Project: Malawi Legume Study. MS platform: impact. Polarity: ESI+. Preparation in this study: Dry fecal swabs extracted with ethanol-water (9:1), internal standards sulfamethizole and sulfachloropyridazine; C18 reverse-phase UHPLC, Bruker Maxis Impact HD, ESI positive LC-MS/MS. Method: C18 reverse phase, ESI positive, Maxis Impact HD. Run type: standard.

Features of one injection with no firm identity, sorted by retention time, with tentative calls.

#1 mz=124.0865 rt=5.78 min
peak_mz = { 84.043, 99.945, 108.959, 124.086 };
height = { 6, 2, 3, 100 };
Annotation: Ion formula C6H10N3+; adduct and structure open. This scan alone may not settle the call.

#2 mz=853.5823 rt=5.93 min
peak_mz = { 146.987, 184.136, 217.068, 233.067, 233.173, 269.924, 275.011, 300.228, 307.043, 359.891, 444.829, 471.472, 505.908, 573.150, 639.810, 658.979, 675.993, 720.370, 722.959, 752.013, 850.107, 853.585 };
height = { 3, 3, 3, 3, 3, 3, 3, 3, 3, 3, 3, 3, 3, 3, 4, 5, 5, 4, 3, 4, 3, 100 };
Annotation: Best ion formula, uncertain: C42H86NaO15+. This ion alone may not settle the call.

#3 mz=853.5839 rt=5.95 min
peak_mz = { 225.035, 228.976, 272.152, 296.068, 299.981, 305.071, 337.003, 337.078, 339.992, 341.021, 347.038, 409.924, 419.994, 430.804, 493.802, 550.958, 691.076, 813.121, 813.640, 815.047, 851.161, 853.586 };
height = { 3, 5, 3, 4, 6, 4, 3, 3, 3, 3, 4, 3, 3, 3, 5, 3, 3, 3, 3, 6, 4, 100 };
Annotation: Ion formula C42H86NaO15+; adduct and structure open. This ion alone may not settle the call.

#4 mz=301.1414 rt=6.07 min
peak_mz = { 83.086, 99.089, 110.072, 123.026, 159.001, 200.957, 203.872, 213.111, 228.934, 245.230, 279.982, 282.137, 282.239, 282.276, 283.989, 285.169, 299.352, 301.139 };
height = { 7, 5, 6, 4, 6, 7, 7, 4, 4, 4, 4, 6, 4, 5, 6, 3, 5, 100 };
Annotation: Best ion formula, uncertain: C16H22NaO4+. This scan alone may not settle the call.

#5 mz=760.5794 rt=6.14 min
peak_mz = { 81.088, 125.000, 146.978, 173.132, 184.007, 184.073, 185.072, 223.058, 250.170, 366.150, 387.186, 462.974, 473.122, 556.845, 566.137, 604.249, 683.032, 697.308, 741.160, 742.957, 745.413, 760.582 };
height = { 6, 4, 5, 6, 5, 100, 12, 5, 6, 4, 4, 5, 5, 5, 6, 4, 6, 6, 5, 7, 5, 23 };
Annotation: Tentatively the lipid PC 34:1 (C42H82NO8P, [M+H]+). This scan alone may not settle the call. Confidence 0.64.

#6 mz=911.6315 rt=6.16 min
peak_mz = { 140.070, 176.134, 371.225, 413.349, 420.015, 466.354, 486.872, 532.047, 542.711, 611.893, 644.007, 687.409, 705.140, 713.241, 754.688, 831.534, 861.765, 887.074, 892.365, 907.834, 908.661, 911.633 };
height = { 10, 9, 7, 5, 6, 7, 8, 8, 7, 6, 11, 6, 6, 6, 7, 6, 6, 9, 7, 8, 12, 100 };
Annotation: Best ion formula, uncertain: C45H92NaO16+. This ion alone may not settle the call.

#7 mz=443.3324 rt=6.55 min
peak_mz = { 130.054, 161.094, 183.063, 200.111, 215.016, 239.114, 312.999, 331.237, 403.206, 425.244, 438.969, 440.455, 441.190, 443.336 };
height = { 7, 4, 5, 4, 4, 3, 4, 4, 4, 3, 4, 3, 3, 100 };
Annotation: Best ion formula, uncertain: C23H48NaO6+. This ion alone may not settle the call.

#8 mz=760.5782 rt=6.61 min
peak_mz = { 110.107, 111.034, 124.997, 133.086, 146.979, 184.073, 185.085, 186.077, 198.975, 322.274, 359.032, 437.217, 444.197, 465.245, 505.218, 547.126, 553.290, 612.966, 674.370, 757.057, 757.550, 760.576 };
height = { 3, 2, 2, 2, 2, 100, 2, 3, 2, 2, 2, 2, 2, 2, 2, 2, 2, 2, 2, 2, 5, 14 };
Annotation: Probably PC 34:2, C42H80NO8P, as [M+H]+. What was isolated is the M+2 isotope of that ion. Confidence 0.71.

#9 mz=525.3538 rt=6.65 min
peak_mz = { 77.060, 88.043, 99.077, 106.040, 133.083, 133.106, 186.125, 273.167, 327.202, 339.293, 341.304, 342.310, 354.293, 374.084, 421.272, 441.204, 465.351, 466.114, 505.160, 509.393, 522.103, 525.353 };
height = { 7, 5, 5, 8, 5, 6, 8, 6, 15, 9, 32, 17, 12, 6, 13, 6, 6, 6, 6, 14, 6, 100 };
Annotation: Fragments with one fitting formula: 77.060 C3H9O2+.

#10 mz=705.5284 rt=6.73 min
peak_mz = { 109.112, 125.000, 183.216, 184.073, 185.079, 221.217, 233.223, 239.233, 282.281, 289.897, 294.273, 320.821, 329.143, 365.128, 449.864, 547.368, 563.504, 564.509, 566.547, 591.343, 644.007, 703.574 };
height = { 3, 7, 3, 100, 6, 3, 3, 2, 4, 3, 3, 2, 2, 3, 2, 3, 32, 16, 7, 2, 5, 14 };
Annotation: Best ion formula, uncertain: C38H75NO8P+. Class: Glycerophospholipids. What was isolated is the M+1 isotope of that ion. Confidence 0.88.

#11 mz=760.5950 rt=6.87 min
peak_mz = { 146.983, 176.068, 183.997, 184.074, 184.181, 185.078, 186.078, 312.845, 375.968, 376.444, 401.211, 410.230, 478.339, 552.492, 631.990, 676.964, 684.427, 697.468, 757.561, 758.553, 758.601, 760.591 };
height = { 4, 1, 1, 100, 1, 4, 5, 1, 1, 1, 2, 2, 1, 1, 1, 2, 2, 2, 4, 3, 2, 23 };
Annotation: Best ion formula, uncertain: C41H83N3O7P+. This scan alone may not settle the call. Confidence 0.50.

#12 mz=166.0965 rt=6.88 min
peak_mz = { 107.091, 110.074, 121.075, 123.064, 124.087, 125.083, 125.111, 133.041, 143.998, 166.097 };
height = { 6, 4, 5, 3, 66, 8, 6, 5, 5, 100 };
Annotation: Mass differences fit C2H2O to 124.087. C8H12N3O+; most likely C8H11N3O as [M+H]+. No structure assigned. This scan alone may not settle the call. Confidence 0.72.

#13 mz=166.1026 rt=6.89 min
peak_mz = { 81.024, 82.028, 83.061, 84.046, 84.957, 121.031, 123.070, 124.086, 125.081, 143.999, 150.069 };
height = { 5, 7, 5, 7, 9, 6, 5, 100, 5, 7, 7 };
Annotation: No annotation.

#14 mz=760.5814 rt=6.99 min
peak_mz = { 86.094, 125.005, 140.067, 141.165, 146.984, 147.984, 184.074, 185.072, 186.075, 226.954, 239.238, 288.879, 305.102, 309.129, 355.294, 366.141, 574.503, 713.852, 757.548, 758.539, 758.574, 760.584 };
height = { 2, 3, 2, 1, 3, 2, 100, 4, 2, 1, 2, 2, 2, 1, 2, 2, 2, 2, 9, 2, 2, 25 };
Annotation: C42H83NO8P+; most likely C42H82NO8P as [M+H]+. No structure assigned. Class: Glycerophospholipids. Confidence 0.94.

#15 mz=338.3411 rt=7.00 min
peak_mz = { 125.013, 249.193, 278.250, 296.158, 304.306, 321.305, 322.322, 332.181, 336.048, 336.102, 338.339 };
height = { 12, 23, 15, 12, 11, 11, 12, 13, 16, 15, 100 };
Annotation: Best ion formula, uncertain: C22H44NO+. This scan alone may not settle the call.
